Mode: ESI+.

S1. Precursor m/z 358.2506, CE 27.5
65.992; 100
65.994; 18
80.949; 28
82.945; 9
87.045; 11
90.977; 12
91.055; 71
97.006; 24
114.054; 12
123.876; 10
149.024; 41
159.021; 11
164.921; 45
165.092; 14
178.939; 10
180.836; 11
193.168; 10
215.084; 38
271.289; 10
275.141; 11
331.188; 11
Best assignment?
Low-mass fragments fit 91.055 C7H7+, 87.045 C4H7O2+. Often a marker: 91.055 (benzyl or tropylium); isomers are possible. The spectrum may be mixed. It comes off at 1.5 min.

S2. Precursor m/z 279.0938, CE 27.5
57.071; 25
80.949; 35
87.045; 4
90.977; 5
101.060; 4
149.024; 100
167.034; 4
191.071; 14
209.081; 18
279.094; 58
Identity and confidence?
Ion formula probably C18H16OP+. Some main peaks are unassigned, so the spectrum may be mixed. The spectrum may be mixed. It comes off at 1.5 min.

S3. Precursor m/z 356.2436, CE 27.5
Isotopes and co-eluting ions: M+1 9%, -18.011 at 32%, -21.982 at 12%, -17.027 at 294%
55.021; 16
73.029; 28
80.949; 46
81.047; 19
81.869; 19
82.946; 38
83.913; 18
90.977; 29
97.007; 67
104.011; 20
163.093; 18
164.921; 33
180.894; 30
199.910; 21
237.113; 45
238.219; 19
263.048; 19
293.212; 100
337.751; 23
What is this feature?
Ion formula probably C19H34NO5+. It comes off at 1.5 min.

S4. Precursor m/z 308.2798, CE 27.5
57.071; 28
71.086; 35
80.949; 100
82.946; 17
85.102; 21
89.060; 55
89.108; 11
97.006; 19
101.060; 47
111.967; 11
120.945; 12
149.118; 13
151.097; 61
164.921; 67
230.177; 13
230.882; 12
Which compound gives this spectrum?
Ion C16H38NO4+, likely [M+NH4]+ of C16H34O4; structure open. The spectrum may be mixed. It comes off at 1.5 min.

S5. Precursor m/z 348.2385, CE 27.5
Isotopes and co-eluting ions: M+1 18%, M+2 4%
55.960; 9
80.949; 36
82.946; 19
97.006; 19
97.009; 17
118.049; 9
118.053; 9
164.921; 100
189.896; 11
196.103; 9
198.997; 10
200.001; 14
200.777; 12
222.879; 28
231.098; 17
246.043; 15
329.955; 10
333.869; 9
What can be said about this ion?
Ion formula probably C17H34NO6+. The call may need more than this one scan. Some main peaks are unassigned, so the spectrum may be mixed. It comes off at 1.5 min.

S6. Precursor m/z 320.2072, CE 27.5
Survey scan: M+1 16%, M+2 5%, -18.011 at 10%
71.050; 46 "C4H7O+ (piece *C(=O)CCC)"
89.060; 13 "C4H9O2+ (piece *OC(=O)CCC)"
97.006; 5
215.128; 100 "C11H19O4+"
What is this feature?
[M+NH4]+ of C15H26O6, probably Tributyrin (C4:0), CCCC(=O)OCC(COC(=O)CCC)OC(=O)CCC. (p = 0.79). It comes off at 1.5 min.
Possible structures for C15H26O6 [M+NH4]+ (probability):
  0.79 Tributyrin (C4:0), CCCC(=O)OCC(COC(=O)CCC)OC(=O)CCC
  0.04 2,3-bis(2-methylpropanoyloxy)propyl 2-methylpropanoate, CC(C)C(=O)OCC(COC(=O)C(C)C)OC(=O)C(C)C
  0.17 not listed

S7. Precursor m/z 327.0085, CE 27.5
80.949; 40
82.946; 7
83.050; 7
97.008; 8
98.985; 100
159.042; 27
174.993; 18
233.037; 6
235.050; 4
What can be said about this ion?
Ion formula probably C9H19Cl3O4P+. The spectrum may be mixed. It comes off at 1.6 min.

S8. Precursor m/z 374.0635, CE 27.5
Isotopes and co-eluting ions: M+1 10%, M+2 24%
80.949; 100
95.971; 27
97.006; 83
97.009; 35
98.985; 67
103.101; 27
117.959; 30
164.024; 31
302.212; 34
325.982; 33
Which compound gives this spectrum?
Reads as inorganic or metal-containing ion. A better scan would help confirm this. (p = 0.78). It comes off at 1.6 min.

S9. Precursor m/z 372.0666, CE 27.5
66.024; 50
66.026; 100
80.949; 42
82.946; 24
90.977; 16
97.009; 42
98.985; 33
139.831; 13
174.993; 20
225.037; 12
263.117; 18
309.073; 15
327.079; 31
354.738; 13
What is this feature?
Reads as inorganic or metal-containing ion. A better scan would help confirm this. (p = 0.78) The spectrum may be mixed. It comes off at 1.6 min.

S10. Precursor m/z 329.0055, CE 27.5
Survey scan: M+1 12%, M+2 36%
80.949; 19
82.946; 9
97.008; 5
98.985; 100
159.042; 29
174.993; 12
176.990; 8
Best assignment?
Ion formula probably C9H19Cl3O4P+. The selected precursor is its M+2 isotope peak. It comes off at 1.6 min.

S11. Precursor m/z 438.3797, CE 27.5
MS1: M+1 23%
59.058; 8
72.952; 9
80.949; 39
82.946; 12
84.895; 8
89.060; 81
97.006; 21
109.955; 9
133.086; 100
149.118; 9 "C7H17O3+"
151.097; 13 "C6H15O4+"
177.112; 14
183.123; 9
235.100; 10
239.149; 78 "C10H23O6+"
248.123; 9
266.049; 8
What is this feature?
Ion C23H52NO6+, likely [M+NH4]+ of C23H48O6; structure open. (p = 0.86). It comes off at 1.6 min.
Possible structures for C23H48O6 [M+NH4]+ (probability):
  0.30 2-[2-[2-[2-(2-tridecoxyethoxy)ethoxy]ethoxy]ethoxy]ethanol, CCCCCCCCCCCCCOCCOCCOCCOCCOCCO
  0.07 CCCCCCCCCCCC(C)OCCOCCOCCOCCOCCO (in silico)
  0.63 not listed

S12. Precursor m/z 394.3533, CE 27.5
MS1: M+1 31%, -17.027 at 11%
80.949; 100
82.015; 8
82.946; 20
89.060; 58
90.977; 14
97.009; 20
133.086; 63
149.118; 11 "C7H17O3+"
164.921; 12
177.112; 16
182.778; 8
195.123; 75 "C8H19O5+"
264.929; 9
What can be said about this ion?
Ion C21H48NO5+, likely [M+NH4]+ of C21H44O5; structure open. (p = 0.90). It comes off at 1.6 min.
Possible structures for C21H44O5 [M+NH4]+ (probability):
  0.23 2-[2-[2-(2-tridecoxyethoxy)ethoxy]ethoxy]ethanol, CCCCCCCCCCCCCOCCOCCOCCOCCO
  0.04 CCCCCCCCCCCC(C)OCCOCCOCCOCCO (in silico)
  0.73 not listed

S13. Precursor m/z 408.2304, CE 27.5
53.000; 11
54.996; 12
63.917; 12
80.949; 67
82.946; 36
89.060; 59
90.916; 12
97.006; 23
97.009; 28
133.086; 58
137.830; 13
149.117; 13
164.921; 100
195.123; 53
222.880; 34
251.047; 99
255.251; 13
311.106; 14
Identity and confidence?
Low-mass fragments fit 149.117 C7H17O3+, 133.086 C6H13O3+, 89.060 C4H9O2+. Often a marker: 133.086 (polyethylene glycol unit), 89.060 (polyethylene glycol unit); isomers are possible. The spectrum may be mixed. It comes off at 1.6 min.

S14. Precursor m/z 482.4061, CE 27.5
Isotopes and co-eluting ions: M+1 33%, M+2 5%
59.929; 11
71.086; 11 "C5H11+"
80.949; 24
82.946; 11
89.060; 95
90.977; 17
96.923; 10
97.006; 24
97.009; 20
133.086; 100
149.118; 17 "C7H17O3+"
177.112; 42
181.054; 12
195.811; 9
220.935; 14
256.830; 10
283.176; 41 "C12H27O7+"
286.943; 10
288.922; 12
306.852; 22
426.461; 11
436.501; 10
What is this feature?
Ion C25H56NO7+, likely [M+NH4]+ of C25H52O7; structure open. A better scan would help confirm this. (p = 0.91). It comes off at 1.6 min.
Possible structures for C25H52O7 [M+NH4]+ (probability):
  0.21 CCCCCCCCCCCCCOCCOCCOCCOCCOCCOCCO
  0.05 CCCCCCCCCCCC(C)OCCOCCOCCOCCOCCOCCO (in silico)
  0.74 not listed

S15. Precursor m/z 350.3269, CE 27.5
57.071; 17 "C4H9+"
74.097; 51
80.949; 34
82.946; 14
83.084; 15
89.060; 90
90.977; 20
97.008; 38
107.071; 21 "C4H11O3+"
133.086; 15
151.097; 100 "C6H15O4+"
164.921; 93
176.068; 13
255.856; 13
What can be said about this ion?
Ion formula probably C19H44NO4+. (p = 0.79) The spectrum may be mixed. It comes off at 1.6 min.

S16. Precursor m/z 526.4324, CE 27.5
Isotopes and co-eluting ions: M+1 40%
61.066; 16 "C3H9O+"
71.076; 16
80.949; 40
89.060; 100
97.007; 37
111.125; 13
133.086; 88
149.118; 17 "C7H17O3+"
152.884; 14
177.112; 14
260.762; 16
276.103; 12
280.811; 15
311.061; 12
312.256; 16
385.101; 14
408.389; 14
431.090; 13
Annotation?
Ion C27H60NO8+, likely [M+NH4]+ of C27H56O8; structure open. A better scan would help confirm this. (p = 0.86). It comes off at 1.6 min.
Possible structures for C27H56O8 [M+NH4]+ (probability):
  0.22 CCCCCCCCCCCCCOCCOCCOCCOCCOCCOCCOCCO
  0.06 CC(C)CCCCCCCCCCOCCOCCOCCOCCOCCOCCOCCO
  0.03 CCCCCCCCCCCC(C)OCCOCCOCCOCCOCCOCCOCCO (in silico)
  0.69 not listed

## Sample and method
Species: Homo sapiens
Mass spectrometer: Thermo Q Exactive Orbitrap
Time: day 19
Treatment: adipogenic differentiation cocktail
Material: Adipocyte spheroids
Extract: hexane phase
Method: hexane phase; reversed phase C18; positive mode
Strain: TERT-hWA
Study: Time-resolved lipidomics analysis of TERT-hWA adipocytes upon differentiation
